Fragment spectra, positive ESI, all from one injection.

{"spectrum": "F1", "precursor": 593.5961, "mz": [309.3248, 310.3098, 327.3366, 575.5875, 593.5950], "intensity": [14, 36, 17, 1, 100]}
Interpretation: [M+H]+ of C38H76N2O2; probably CCCCCCCCCCCCCCCCCC(=O)NCCNC(=O)CCCCCCCCCCCCCCCCC or a near isomer. Likely class: Fatty Acyls. Estimated probability 0.75. Elutes at 8.1 min.
Fragment ions: 593.5950 C38H77N2O2+ precursor; 327.3366 C20H43N2O+; 310.3098 C20H40NO+; 309.3248 C20H41N2+
Chance of each structure for C38H76N2O2 [M+H]+: CCCCCCCCCCCCCCCCCC(=O)NCCNC(=O)CCCCCCCCCCCCCCCCC, p=0.75; none of these, p=0.25

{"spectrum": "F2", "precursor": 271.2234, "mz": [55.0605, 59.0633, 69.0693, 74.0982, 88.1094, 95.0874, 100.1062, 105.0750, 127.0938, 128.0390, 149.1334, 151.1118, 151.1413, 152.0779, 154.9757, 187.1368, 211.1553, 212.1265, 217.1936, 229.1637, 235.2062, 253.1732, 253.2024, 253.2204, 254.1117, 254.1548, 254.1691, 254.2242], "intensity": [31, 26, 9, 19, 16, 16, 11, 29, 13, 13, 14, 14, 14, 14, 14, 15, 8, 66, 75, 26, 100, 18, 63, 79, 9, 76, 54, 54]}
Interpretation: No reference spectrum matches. No formula scored well. Low-mass fragments fit 69.0693 C5H9+. Elutes at 8.2 min.

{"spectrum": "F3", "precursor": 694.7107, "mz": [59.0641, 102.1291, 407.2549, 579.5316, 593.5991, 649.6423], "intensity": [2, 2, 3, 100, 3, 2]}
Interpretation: Reads as inorganic or metal-containing ion. Estimated probability 0.80. Elutes at 8.2 min.

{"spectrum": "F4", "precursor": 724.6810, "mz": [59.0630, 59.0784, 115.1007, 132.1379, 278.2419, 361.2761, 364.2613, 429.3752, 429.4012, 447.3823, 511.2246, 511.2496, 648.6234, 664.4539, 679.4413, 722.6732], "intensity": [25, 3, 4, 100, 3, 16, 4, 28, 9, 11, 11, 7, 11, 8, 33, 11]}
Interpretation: Tentative composition C45H90NO5+. Elutes at 8.2 min.

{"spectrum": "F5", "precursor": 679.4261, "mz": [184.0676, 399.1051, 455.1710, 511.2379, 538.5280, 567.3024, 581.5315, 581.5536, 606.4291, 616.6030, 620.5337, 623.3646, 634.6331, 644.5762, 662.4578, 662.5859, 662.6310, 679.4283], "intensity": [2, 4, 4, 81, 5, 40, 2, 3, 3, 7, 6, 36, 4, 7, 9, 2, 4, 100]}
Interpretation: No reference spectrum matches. Ranked ion formulas (unconfirmed): C34H63O13+ 0.22. Neutral losses: C4H8 to 623.3646. Elutes at 8.3 min.

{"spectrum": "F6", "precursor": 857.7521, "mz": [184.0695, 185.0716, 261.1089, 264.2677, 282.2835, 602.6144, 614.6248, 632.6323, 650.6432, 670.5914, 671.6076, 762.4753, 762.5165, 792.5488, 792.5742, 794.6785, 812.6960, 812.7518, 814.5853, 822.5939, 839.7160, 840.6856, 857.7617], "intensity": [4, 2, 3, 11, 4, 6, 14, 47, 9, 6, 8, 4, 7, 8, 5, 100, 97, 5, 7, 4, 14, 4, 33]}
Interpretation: Tentative composition C50H101N2O8+. Estimated probability 0.61. Elutes at 8.3 min.
Fragment ions: 857.7617 C50H101N2O8+ precursor; 812.6960 C48H94NO8+ loss of C2H7N; 650.6432 C42H84NO3+; 632.6323 C42H82NO2+; 264.2677 C18H34N+

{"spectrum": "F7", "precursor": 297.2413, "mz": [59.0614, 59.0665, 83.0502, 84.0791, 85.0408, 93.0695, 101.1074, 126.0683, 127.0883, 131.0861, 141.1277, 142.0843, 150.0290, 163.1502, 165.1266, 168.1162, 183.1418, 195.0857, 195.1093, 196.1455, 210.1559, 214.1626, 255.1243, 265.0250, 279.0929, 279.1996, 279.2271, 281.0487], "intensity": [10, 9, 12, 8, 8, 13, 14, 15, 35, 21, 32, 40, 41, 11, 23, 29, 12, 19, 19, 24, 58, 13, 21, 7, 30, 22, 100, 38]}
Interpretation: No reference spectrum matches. No formula scored well. Low-mass fragments fit 141.1277 C9H17O+, 93.0695 C7H9+, 83.0502 C5H7O+, 59.0614 C2H7N2+. Elutes at 8.4 min.

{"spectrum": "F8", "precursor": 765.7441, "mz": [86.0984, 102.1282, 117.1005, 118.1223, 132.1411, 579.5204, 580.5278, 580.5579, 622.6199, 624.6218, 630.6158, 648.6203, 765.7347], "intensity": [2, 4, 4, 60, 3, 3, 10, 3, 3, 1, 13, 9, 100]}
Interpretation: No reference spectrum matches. No formula scored well. Low-mass fragments fit 118.1223 C6H16NO+, 102.1282 C6H16N+. Elutes at 8.5 min.

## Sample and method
Organism: Homo sapiens
Sample: strain: GSC 8-11; genotype: ACADM knockdown (shACADM6); material: cultured cells
Dataset: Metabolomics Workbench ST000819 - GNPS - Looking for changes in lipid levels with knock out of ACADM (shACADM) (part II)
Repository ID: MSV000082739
